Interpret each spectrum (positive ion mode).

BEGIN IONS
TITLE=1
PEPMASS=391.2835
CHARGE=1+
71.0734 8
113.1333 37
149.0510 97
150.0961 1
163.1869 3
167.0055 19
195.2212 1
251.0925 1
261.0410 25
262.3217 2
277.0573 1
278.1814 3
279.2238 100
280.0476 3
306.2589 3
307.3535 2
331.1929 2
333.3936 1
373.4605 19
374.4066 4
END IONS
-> Tentative composition C24H39O4+. This scan alone may not settle the call. Much of the strong signal is not assigned to this ion. RT = 67.5 min

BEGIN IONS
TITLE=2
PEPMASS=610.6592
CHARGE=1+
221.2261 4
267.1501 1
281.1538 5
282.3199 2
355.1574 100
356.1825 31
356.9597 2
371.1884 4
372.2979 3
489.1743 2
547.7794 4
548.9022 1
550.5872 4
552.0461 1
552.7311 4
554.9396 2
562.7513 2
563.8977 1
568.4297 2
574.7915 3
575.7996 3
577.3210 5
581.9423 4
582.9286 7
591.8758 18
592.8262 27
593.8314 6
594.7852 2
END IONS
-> Likely siloxane background ion. This scan alone may not settle the call. RT = 67.6 min

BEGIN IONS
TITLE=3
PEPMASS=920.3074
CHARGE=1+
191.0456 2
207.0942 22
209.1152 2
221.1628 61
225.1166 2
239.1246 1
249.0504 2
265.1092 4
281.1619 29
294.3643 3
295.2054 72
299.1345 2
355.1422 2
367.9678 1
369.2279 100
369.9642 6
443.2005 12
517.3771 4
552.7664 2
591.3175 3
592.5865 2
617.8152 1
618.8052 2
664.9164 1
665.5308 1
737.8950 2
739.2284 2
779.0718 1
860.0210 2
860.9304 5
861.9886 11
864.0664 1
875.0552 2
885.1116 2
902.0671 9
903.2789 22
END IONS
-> Tentative composition C39H54NO24+. This scan alone may not settle the call. RT = 67.6 min.
Peak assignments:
  281.1619 C15H23NO4+•
  295.2054 C21H27O+
  369.2279 C20H33O6+
  443.2005 C32H27O2+
  903.2789 C39H51O24+

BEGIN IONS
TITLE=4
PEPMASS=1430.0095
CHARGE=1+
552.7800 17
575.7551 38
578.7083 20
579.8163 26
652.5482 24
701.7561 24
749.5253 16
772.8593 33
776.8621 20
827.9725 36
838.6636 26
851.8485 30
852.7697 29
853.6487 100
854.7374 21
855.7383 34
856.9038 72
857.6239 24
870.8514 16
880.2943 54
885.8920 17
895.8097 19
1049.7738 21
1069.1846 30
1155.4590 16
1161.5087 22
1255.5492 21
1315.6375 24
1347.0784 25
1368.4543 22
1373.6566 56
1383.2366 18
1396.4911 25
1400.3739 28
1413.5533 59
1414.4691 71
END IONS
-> Tentative composition C79H147O17P2+. This ion alone may not settle the call. Much of the strong signal is not assigned to this ion. RT = 67.8 min

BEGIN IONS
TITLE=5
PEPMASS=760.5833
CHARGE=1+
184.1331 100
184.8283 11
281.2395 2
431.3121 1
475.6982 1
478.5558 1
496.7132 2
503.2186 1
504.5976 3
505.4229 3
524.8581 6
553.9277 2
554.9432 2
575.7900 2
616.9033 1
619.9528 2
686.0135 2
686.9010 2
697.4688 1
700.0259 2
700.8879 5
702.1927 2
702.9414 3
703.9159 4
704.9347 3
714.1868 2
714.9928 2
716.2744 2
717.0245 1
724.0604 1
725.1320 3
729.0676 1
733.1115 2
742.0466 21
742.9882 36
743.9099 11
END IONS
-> Likely the lipid PC 34:1 (C42H82NO8P, [M+H]+). RT = 67.6 min.
Peak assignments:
  184.1331 C10H18NO2+

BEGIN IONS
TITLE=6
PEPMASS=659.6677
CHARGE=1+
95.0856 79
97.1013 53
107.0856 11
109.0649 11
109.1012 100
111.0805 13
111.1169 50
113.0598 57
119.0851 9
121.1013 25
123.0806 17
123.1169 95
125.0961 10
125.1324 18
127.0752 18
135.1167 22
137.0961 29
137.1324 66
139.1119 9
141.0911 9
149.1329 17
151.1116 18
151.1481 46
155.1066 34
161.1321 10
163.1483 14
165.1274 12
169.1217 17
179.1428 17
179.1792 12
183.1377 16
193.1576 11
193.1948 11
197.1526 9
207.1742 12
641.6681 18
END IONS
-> Formula candidates: C45H87O2+, score 0.77. Assuming C45H87O2+: fragments: 207.1742 C14H23O+, 197.1526 C12H21O2+, 193.1948 C14H25+, 193.1576 C13H21O+, 183.1377 C11H19O2+, 179.1792 C13H23+, 179.1428 C12H19O+, 169.1217 C10H17O2+, 165.1274 C11H17O+, 163.1483 C12H19+, 161.1321 C12H17+, 155.1066 C9H15O2+, 151.1481 C11H19+, 151.1116 C10H15O+, 149.1329 C11H17+, 141.0911 C8H13O2+, 139.1119 C9H15O+, 137.1324 C10H17+, 137.0961 C9H13O+, 135.1167 C10H15+, 127.0752 C7H11O2+, 125.1324 C9H17+, 125.0961 C8H13O+, 123.1169 C9H15+, 123.0806 C8H11O+, 121.1013 C9H13+, 119.0851 C9H11+, 113.0598 C6H9O2+, 111.1169 C8H15+, 111.0805 C7H11O+, 109.1012 C8H13+, 109.0649 C7H9O+, 107.0856 C8H11+, 97.1013 C7H13+, 95.0856 C7H11+. RT = 67.9 min

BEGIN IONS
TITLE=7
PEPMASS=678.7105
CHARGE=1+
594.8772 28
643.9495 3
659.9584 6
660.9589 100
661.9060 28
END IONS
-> Likely inorganic or metal-containing ion. This scan alone may not settle the call. RT = 68.1 min

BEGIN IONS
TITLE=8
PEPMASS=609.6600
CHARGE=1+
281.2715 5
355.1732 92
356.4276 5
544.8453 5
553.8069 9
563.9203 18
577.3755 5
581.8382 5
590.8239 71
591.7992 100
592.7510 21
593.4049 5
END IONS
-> Likely inorganic or metal-containing ion. This scan alone may not settle the call. RT = 67.8 min

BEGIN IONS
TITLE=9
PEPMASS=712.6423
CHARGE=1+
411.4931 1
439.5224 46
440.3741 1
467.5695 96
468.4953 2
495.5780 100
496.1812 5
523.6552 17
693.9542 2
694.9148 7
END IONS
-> Tentative composition C43H86NO6+. RT = 67.7 min

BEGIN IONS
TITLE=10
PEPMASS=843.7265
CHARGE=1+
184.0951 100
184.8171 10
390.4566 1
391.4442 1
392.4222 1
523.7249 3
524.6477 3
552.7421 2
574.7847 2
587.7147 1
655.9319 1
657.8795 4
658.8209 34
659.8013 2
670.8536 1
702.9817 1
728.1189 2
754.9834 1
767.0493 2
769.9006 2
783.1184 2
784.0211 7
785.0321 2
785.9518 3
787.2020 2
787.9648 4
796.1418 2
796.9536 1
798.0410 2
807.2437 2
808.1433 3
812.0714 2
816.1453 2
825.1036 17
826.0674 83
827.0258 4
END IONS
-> Tentative composition C49H100N2O6P+. This scan alone may not settle the call. RT = 68.0 min

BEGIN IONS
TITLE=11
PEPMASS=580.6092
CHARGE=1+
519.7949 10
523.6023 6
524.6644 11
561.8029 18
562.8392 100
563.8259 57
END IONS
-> Likely inorganic or metal-containing ion. This scan alone may not settle the call. RT = 67.8 min

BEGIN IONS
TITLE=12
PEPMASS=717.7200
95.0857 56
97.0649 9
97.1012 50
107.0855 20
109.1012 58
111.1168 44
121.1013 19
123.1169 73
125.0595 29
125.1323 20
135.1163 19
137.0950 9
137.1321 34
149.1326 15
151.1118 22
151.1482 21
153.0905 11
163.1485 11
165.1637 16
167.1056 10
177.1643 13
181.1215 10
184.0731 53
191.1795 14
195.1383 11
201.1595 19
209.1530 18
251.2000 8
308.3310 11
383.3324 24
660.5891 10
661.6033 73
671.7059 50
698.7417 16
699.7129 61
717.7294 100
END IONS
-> Precursor loses H2O to 699.7129. Fragments with one fitting formula: 165.1637 C12H21+, 163.1485 C12H19+, 151.1482 C11H19+, 149.1326 C11H17+, 137.1321 C10H17+, 135.1163 C10H15+, 125.1323 C9H17+, 123.1169 C9H15+, 121.1013 C9H13+, 111.1168 C8H15+, 109.1012 C8H13+, 107.0855 C8H11+, 97.1012 C7H13+, 95.0857 C7H11+. RT = 68.0 min

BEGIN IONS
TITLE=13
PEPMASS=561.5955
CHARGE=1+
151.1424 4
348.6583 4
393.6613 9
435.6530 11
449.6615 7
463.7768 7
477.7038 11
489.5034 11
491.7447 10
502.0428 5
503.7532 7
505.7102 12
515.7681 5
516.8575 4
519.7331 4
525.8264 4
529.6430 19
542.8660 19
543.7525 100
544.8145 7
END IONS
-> Tentative composition C39H77O+. This scan alone may not settle the call. RT = 68.1 min

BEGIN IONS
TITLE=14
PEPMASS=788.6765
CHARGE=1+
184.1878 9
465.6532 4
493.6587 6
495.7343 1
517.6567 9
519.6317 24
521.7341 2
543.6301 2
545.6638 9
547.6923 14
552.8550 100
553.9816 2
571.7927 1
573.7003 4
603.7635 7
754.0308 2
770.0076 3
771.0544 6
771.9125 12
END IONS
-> Tentative composition C49H90NO6+. This scan alone may not settle the call. Much of the strong signal is not assigned to this ion. RT = 67.7 min

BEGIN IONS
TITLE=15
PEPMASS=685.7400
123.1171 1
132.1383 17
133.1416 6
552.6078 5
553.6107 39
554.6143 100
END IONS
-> Likely inorganic or metal-containing ion. This scan alone may not settle the call. RT = 67.7 min

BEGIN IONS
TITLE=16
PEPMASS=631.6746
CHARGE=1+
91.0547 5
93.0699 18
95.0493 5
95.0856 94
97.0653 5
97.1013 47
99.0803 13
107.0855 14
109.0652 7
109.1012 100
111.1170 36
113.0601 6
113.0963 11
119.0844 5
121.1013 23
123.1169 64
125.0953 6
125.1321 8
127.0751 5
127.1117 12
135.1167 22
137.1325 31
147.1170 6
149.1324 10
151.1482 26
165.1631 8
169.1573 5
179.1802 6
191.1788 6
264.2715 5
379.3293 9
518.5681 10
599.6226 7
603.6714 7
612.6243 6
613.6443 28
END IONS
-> Fragments with one fitting formula: 151.1482 C11H19+, 149.1324 C11H17+, 147.1170 C11H15+, 137.1325 C10H17+, 135.1167 C10H15+, 125.1321 C9H17+, 123.1169 C9H15+, 121.1013 C9H13+, 113.0601 C6H9O2+, 111.1170 C8H15+, 109.1012 C8H13+, 109.0652 C7H9O+, 107.0855 C8H11+, 97.1013 C7H13+, 97.0653 C6H9O+, 95.0856 C7H11+, 93.0699 C7H9+. Formula candidates: C44H87O+, score 0.33. RT = 68.0 min

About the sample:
Source: Homo sapiens
Mass spectrometer: LTQ Orbitrap Velos
Study design: Lipidomics of primary human airway epithelial cells infected with icMERS-CoV or mock-infected, sampled over a 0-48 h time course. The study asks how the host lipid profile changes during coronavirus infection.
Treatment: mock infection
Method: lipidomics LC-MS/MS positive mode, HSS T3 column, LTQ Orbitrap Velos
Material: primary human airway epithelial cells
Time: 24 h
Dataset: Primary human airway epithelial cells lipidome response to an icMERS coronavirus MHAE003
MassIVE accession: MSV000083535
